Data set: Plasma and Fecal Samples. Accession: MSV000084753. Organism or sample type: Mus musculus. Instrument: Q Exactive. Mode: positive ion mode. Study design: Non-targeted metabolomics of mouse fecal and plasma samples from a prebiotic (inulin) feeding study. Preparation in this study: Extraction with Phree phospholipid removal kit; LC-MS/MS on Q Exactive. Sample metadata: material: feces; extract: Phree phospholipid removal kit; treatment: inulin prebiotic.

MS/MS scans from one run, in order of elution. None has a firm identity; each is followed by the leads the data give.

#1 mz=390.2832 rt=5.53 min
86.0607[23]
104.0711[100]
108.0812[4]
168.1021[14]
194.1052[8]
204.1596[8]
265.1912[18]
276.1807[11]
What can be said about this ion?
Ranked ion formulas (unconfirmed): C20H40NO6+ 0.65. If right, neutral C20H39NO6, [M+H]+. Assuming C20H40NO6+: fragments: 276.1807 C13H26NO5+, 204.1596 C10H22NO3+, 168.1021 C9H14NO2+, 108.0812 C7H10N+, 104.0711 C4H10NO2+, 86.0607 C4H8NO+.

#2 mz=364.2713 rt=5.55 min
79.0549[28] (C6H7+)
81.0706[54] (C6H9+)
83.0498[36] (C5H7O+)
83.0862[26] (C6H11+)
91.0548[18] (C7H7+)
93.0705[45] (C7H9+)
95.0498[11] (C6H7O+)
95.0861[45] (C7H11+)
97.0653[12] (C6H9O+)
99.0810[37] (C6H11O+)
105.0704[11] (C8H9+)
107.0860[27] (C8H11+)
109.1017[12] (C8H13+)
111.0809[20] (C7H11O+)
119.0859[11] (C9H11+)
121.1015[14] (C9H13+)
131.0857[15] (C10H11+)
133.1014[44] (C10H13+)
135.1170[40] (C10H15+)
139.1120[11] (C9H15O+)
147.1171[16] (C11H15+)
149.1327[34] (C11H17+)
153.1276[100] (C10H17O+)
157.1014[17] (C12H13+)
159.1018[16] (C8H15O3+)
159.1170[24] (C12H15+)
161.0961[16] (C11H13O+)
163.1120[14] (C11H15O+)
175.0965[23] (C8H15O4+)
175.1119[22] (C12H15O+)
177.1276[51] (C12H17O+)
193.1226[50] (C12H17O2+)
211.1329[16]
257.1902[20]
275.2007[72] (C18H27O2+ loss of H11NO4)
293.2110[48] (C18H29O3+ loss of H9NO3)
Annotation?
Tentatively the lipid FA 18:1;O4 (C18H34O6, [M+NH4]+).

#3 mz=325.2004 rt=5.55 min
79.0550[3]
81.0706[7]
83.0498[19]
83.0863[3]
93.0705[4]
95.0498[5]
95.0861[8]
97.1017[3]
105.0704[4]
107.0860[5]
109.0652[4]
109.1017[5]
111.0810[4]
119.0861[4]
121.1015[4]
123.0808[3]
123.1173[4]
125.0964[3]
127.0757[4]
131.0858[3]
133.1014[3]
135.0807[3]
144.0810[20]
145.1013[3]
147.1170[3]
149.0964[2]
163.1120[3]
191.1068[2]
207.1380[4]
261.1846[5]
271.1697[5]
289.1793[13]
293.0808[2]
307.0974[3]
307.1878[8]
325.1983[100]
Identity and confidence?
Mass differences fit 2 H2O to 289.1793, 3 H2O to 271.1697, CH2O2 + H2O to 261.1846. Low-mass fragments fit 147.1170 C11H15+, 145.1013 C11H13+, 144.0810 C10H10N+, 133.1014 C10H13+, 131.0858 C10H11+, 127.0757 C7H11O2+, 125.0964 C8H13O+, 123.1173 C9H15+, 123.0808 C8H11O+, 121.1015 C9H13+, 119.0861 C9H11+, 111.0810 C7H11O+, 109.1017 C8H13+, 109.0652 C7H9O+, 107.0860 C8H11+, 105.0704 C8H9+, 97.1017 C7H13+, 95.0861 C7H11+, 95.0498 C6H7O+, 93.0705 C7H9+, 83.0863 C6H11+, 83.0498 C5H7O+, 81.0706 C6H9+, 79.0550 C6H7+.

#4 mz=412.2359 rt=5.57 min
79.0549[6] (C6H7+)
81.0706[38] (C6H9+)
83.0861[9] (C6H11+)
87.0447[25] (C4H7O2+)
93.0704[9] (C7H9+)
95.0861[43] (C7H11+)
97.1017[15] (C7H13+)
99.0810[20] (C6H11O+)
107.0860[10] (C8H11+)
109.1016[18] (C8H13+)
119.0858[7] (C9H11+)
121.1015[8] (C9H13+)
123.1171[13] (C9H15+)
125.0964[18] (C8H13O+)
133.1015[7] (C10H13+)
135.1170[9] (C10H15+)
137.1327[15] (C10H17+)
147.1170[7] (C11H15+)
149.1326[8] (C11H17+)
151.1119[17] (C10H15O+)
161.1326[17] (C12H17+)
163.1118[10] (C11H15O+)
170.1543[6] (C10H20NO+)
173.1322[11] (C13H17+)
179.1432[18] (C12H19O+)
189.1123[28] (C9H17O4+)
209.1537[7] (C13H21O2+)
240.1208[19]
241.1952[7]
259.2057[9]
277.2164[73]
279.2320[100]
295.2269[20]
359.1886[12] (C18H31O5S+ loss of 2 H2O + NH3)
371.1837[6]
412.2361[15] (C18H38NO7S+ (precursor))
What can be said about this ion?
Ion formula probably C18H38NO7S+. A better scan would help confirm this.

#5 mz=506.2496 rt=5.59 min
86.0971[6] (C5H12N+)
154.0864[9] (C8H12NO2+)
156.0657[3]
182.0815[19] (C9H12NO3+)
183.0768[5] (C8H11N2O3+)
184.0607[9] (C8H10NO4+)
184.0969[4] (C9H14NO3+)
199.1079[3]
200.0919[42] (C9H14NO4+)
210.0763[4]
227.1029[46] (C10H15N2O4+)
228.0868[19] (C10H14NO5+)
251.1393[5] (C13H19N2O3+)
267.1706[4]
269.1497[10] (C13H21N2O4+)
295.1654[17] (C15H23N2O4+)
313.1760[100] (C15H25N2O5+)
341.1711[12] (C16H25N2O6+)
Which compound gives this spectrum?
Likely formula C25H35N3O8 ([M+H]+, ion C25H36N3O8+). Another ion of the same compound would help confirm this.

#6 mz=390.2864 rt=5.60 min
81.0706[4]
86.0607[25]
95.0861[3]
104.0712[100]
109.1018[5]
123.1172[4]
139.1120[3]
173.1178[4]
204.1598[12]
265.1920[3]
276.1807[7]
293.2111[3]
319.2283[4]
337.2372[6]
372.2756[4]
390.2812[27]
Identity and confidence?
Ranked ion formulas (unconfirmed): C20H40NO6+ 0.89. If right, neutral C20H39NO6, [M+H]+. Assuming C20H40NO6+: fragment formulas: 337.2372 C20H33O4+, 319.2283 C20H31O3+, 276.1807 C13H26NO5+, 204.1598 C10H22NO3+, 123.1172 C9H15+, 109.1018 C8H13+, 104.0712 C4H10NO2+, 86.0607 C4H8NO+.

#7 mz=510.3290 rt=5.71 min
81.0342[27] (C5H5O+)
81.0706[36] (C6H9+)
83.0863[13] (C6H11+)
93.0705[22] (C7H9+)
95.0861[21] (C7H11+)
97.1018[23] (C7H13+)
99.0810[23] (C6H11O+)
107.0861[20] (C8H11+)
109.0290[41] (C6H5O2+)
109.1017[34] (C8H13+)
110.0718[47]
118.0867[29]
121.1017[19] (C9H13+)
123.1172[17] (C9H15+)
125.0964[32] (C8H13O+)
133.1013[15] (C10H13+)
135.1170[21] (C10H15+)
149.1327[20] (C11H17+)
151.1120[27] (C10H15O+)
152.0821[30]
155.1070[32] (C9H15O2+)
156.0772[20]
161.1328[17] (C12H17+)
163.1118[18] (C11H15O+)
173.1176[62] (C9H17O3+)
177.1277[13] (C12H17O+)
179.1432[16] (C12H19O+)
189.1125[36] (C9H17O4+)
195.1384[36] (C12H19O2+)
198.0876[57]
213.1484[18] (C12H21O3+)
245.1385[43] (C12H21O5+)
277.2165[100] (C18H29O2+)
295.2270[25]
339.1802[20]
510.3295[71] (C24H48NO10+ (precursor))
Identity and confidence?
Ion formula probably C24H48NO10+. A better scan would help confirm this.

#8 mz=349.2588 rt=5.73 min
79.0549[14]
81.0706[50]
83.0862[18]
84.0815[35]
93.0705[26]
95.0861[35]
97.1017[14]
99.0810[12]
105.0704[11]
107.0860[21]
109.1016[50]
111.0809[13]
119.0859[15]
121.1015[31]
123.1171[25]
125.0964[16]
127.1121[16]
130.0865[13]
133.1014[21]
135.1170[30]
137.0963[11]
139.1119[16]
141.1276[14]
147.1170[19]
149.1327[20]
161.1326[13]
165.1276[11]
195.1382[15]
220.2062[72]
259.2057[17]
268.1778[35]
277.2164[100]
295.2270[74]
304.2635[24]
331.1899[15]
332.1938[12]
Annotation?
Mass differences fit 3 H2O to 295.2270. Low-mass fragments fit 149.1327 C11H17+, 147.1170 C11H15+, 135.1170 C10H15+, 133.1014 C10H13+, 127.1121 C8H15O+, 123.1171 C9H15+, 121.1015 C9H13+, 119.0859 C9H11+, 111.0809 C7H11O+, 109.1016 C8H13+, 107.0860 C8H11+, 105.0704 C8H9+, 99.0810 C6H11O+, 97.1017 C7H13+, 95.0861 C7H11+, 93.0705 C7H9+, 84.0815 C5H10N+, 83.0862 C6H11+, 81.0706 C6H9+, 79.0549 C6H7+.
